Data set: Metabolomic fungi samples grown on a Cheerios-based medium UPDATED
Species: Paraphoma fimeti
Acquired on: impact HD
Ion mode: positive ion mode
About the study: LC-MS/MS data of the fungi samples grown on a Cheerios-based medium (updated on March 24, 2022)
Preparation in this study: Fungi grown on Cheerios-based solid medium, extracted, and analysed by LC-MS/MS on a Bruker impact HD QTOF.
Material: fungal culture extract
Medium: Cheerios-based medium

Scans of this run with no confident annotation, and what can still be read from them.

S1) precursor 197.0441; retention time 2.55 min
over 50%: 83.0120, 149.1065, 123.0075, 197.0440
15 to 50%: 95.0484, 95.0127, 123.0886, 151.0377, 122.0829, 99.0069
C9H9O5+; most likely C9H8O5 as [M+H]+. No structure assigned. (p = 0.83).
Assigned peaks: 197.0440: C9H9O5+ precursor; 151.0377: C8H7O3+ (loss of CH2O2); 99.0069: C4H3O3+ (loss of C5H6O2); 95.0484: C6H7O+; 95.0127: C5H3O2+; 83.0120: C4H3O2+
Possible structures for C9H8O5 [M+H]+ (probability): Cc1c(O)cc(C=CC(=O)O)oc1=O (in silico): 0.11; other: 0.89

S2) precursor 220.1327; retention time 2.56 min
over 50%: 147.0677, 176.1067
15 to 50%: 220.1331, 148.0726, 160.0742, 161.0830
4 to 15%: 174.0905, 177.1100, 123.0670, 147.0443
Candidate ion formulas, none certain: C13H18NO2+, score 0.86. The first would be C13H17NO2 as [M+H]+. If C13H18NO2+: peaks explained: 176.1067 C11H14NO+, 174.0905 C11H12NO+, 160.0742 C10H10NO+, 147.0443 C9H7O2+. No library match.

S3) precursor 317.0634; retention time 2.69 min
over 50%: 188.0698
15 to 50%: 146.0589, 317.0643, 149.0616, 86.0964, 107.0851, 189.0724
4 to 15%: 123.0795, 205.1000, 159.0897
Low-mass fragments fit 107.0851 C8H11+, 86.0964 C5H12N+. Often a marker: 86.0964 (leucine or isoleucine immonium); isomers are possible. No formula scored well. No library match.

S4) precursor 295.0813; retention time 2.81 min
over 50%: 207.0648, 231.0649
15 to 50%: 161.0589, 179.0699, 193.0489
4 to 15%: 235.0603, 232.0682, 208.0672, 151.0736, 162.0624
C14H15O7+; most likely C14H14O7 as [M+H]+. No structure assigned. (p = 0.84).
Assigned peaks: 235.0603: C12H11O5+ (loss of C2H4O2); 231.0649: C13H11O4+ (loss of CH2O2 + H2O); 207.0648: C11H11O4+ (loss of C3H4O3); 193.0489: C10H9O4+; 179.0699: C10H11O3+; 161.0589: C10H9O2+; 151.0736: C9H11O2+

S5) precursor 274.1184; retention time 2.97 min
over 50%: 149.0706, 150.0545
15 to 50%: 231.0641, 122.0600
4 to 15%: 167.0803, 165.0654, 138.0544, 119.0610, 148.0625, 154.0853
C14H16N3O3+; most likely C14H15N3O3 as [M+H]+. No structure assigned. (p = 0.79).
Assigned peaks: 231.0641: C11H9N3O3+•; 167.0803: C8H11N2O2+; 165.0654: C8H9N2O2+; 154.0853: C8H12NO2+; 150.0545: C8H8NO2+; 149.0706: C8H9N2O+; 138.0544: C7H8NO2+; 122.0600: C7H8NO+; 119.0610: C7H7N2+

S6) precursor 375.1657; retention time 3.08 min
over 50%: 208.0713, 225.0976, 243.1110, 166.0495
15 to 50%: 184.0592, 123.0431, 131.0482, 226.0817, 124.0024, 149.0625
Candidate ion formulas, none certain: C18H23N4O5+, score 0.19. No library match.

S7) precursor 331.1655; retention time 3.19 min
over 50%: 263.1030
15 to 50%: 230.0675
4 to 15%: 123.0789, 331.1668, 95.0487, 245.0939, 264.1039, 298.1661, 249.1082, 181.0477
Ion formula probably C18H23N2O4+. (p = 0.59).
Assigned peaks: 331.1668: C18H23N2O4+ precursor; 263.1030: C13H15N2O4+ (loss of C5H8); 230.0675: C12H10N2O3+•; 181.0477: C9H9O4+; 95.0487: C6H7O+

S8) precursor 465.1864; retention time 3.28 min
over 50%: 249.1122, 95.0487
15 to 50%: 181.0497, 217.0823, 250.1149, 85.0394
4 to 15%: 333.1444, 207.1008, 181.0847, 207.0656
Low-mass fragments fit 85.0394 C3H5N2O+. Candidate ion formulas, none certain: C22H29N2O9+, score 0.13. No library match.

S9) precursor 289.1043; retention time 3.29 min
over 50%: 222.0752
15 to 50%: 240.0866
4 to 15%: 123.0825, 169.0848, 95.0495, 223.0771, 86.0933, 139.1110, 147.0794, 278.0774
Ion formula probably C14H18NaO5+. This scan alone may not settle the call. Much of the strong signal is not assigned to this ion.

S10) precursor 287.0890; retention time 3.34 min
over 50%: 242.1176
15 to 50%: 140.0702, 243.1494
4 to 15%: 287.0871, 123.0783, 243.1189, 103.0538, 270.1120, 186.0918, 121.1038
Composition C14H16NaO5+; not identified further. Another ion of the same compound would help confirm this. Much of the strong signal is not assigned to this ion.

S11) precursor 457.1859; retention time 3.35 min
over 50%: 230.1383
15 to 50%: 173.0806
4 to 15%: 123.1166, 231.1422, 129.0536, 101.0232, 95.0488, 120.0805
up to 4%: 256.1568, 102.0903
Low-mass fragments fit 123.1166 C9H15+, 101.0232 C4H5O3+. No formula scored well. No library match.

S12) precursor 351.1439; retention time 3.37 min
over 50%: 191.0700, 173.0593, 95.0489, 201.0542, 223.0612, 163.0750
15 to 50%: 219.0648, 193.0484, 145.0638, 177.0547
C18H23O7+; most likely C18H22O7 as [M+H]+. No structure assigned. (p = 0.80).
Assigned peaks: 219.0648: C12H11O4+; 201.0542: C12H9O3+; 193.0484: C10H9O4+; 191.0700: C11H11O3+; 177.0547: C10H9O3+; 173.0593: C11H9O2+; 163.0750: C10H11O2+; 145.0638: C10H9O+; 95.0489: C6H7O+

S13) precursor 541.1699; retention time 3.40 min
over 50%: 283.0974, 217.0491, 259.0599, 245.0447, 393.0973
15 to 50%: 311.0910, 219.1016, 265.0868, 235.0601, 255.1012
Candidate ion formulas, none certain: C28H29O11+, score 0.50. The first would be C28H28O11 as [M+H]+. If C28H29O11+: peaks explained: 393.0973 C22H17O7+, 311.0910 C18H15O5+, 283.0974 C17H15O4+, 265.0868 C17H13O3+, 259.0599 C14H11O5+, 255.1012 C16H15O3+, 245.0447 C13H9O5+, 235.0601 C12H11O5+, 219.1016 C13H15O3+, 217.0491 C12H9O4+. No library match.

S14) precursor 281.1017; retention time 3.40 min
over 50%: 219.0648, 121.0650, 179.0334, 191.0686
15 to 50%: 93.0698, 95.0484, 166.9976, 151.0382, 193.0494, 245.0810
Ion formula probably C14H17O6+. (p = 0.61).
Assigned peaks: 245.0810: C14H13O4+ (loss of 2 H2O); 219.0648: C12H11O4+ (loss of C2H6O2); 193.0494: C10H9O4+ (loss of C4H8O2); 191.0686: C11H11O3+ (loss of C3H6O3); 179.0334: C9H7O4+; 151.0382: C8H7O3+; 121.0650: C8H9O+; 95.0484: C6H7O+; 93.0698: C7H9+

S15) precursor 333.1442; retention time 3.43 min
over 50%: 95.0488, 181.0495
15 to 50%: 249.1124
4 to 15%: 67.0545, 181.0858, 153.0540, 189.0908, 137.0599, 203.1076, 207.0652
Low-mass fragments fit 67.0545 C5H7+. Candidate ion formulas, none certain: C17H21N2O5+, score 0.45. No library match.
